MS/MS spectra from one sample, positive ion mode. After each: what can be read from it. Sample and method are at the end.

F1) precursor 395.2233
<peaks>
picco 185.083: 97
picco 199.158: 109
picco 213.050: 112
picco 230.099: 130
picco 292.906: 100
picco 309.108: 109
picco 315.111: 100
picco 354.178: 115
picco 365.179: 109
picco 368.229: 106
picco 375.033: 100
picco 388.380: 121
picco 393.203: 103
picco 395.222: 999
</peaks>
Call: Best ion formula, uncertain: C25H31O4+. A better scan would help confirm this. Retention time: 10.3 min.

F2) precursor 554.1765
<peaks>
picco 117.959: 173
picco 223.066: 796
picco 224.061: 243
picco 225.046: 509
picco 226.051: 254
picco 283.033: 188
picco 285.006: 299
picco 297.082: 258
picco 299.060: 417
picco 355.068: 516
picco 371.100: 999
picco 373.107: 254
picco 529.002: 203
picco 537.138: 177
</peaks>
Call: Likely siloxane background ion. A better scan would help confirm this. Retention time: 10.2 min.

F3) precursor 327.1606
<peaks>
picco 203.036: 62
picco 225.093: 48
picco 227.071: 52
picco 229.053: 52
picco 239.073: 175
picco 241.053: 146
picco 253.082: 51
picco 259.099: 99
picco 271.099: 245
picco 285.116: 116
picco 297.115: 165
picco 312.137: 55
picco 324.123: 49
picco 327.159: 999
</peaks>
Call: Ion C20H23O4+, likely [M+H]+ of C20H22O4; structure open. Retention time: 10.2 min.

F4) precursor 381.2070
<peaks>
picco 133.098: 142
picco 145.101: 81 (C11H13+)
picco 213.993: 71
picco 223.082: 76
picco 230.054: 71
picco 239.073: 119 (C15H11O3+)
picco 257.077: 206
picco 271.095: 170
picco 296.242: 119
picco 297.113: 127 (C18H17O4+ (C6H12 lost))
picco 313.145: 999 (C19H21O4+ (C5H8 lost))
picco 314.158: 127
picco 357.151: 71
picco 381.209: 280 (C24H29O4+ precursor)
</peaks>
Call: Ion C24H29O4+, likely [M+H]+ of C24H28O4; structure open. A better scan would help confirm this. Retention time: 10.2 min.

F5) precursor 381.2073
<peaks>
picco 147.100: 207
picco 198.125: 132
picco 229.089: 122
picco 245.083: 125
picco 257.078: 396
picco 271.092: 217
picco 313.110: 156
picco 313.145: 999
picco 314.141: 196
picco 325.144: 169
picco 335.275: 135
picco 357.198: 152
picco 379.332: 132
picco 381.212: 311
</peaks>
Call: The ion is C24H29O4+. A better scan would help confirm this. Some main peaks are unassigned, so the spectrum may be mixed. Retention time: 10.2 min.

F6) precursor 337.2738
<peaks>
picco 97.102: 531 (C7H13+)
picco 123.043: 999 (C7H7O2+)
picco 137.096: 467 (C9H13O+)
picco 139.074: 669 (C8H11O2+)
picco 155.076: 559
picco 159.118: 614 (C12H15+)
picco 179.110: 586
picco 207.136: 733
picco 221.152: 614 (C14H21O2+)
picco 225.149: 623 (C13H21O3+)
picco 263.198: 513
picco 281.216: 559
picco 319.263: 779 (C21H35O2+ (H2O lost))
picco 320.267: 687
</peaks>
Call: Ion C21H37O3+, likely [M+H]+ of C21H36O3; structure open. Retention time: 10.4 min.

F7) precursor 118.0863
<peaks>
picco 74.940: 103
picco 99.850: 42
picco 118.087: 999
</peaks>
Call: The ion is C5H12NO2+. A better scan would help confirm this. Retention time: 10.4 min.

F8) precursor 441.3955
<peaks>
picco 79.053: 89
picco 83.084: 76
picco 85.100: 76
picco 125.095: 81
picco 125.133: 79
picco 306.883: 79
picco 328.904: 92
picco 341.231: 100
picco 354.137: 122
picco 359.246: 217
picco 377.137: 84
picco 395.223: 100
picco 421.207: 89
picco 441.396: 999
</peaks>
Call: By mass alone: 125.133 C9H17+, 85.100 C6H13+. Formula: undetermined. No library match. Retention time: 10.3 min.

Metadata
Source: Citrus sinensis
Mass spectrometer: maXis 4G
Preparation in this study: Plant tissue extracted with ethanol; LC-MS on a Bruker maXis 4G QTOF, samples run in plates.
Strain: Hamlin
Hlb disease rating: 3
Genotype: rootstock: Swingle
Material: Roots
Project: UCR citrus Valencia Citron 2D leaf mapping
